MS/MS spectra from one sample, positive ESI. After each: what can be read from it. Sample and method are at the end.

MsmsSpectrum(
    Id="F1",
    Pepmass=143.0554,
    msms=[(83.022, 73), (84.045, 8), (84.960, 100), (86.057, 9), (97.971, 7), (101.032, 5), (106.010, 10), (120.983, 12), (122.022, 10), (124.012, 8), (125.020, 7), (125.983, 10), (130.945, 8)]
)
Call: Low-mass fragments fit 83.022 C3H3N2O+. Retention time: 1.6 min.

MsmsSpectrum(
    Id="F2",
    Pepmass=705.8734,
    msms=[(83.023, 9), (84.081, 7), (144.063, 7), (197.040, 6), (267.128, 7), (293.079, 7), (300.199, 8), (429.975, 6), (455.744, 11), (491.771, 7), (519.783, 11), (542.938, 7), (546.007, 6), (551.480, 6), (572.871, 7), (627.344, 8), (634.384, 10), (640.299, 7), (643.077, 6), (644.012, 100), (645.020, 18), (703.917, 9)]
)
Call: Low-mass fragments fit 84.081 C5H10N+, 83.023 C3H3N2O+. Retention time: 2.6 min.

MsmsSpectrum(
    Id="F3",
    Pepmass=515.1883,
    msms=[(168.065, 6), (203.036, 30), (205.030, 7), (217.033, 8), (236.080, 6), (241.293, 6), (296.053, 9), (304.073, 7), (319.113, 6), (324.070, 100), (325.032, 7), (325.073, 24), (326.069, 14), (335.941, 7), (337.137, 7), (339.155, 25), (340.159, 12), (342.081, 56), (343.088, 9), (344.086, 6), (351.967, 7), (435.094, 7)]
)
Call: Precursor loses C6H8O6 to 339.155. Retention time: 2.9 min.

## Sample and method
Organism: Homo sapiens
MS platform: maXis
Preparation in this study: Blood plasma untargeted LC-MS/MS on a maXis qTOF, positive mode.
Clinical group: after antibiotics
Treatment: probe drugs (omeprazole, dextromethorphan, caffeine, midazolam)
Method: LC-MS/MS positive mode maXis
Time: 060 min after dosing
Material: blood plasma
Title: INN - Drug Metabolism Blood
MassIVE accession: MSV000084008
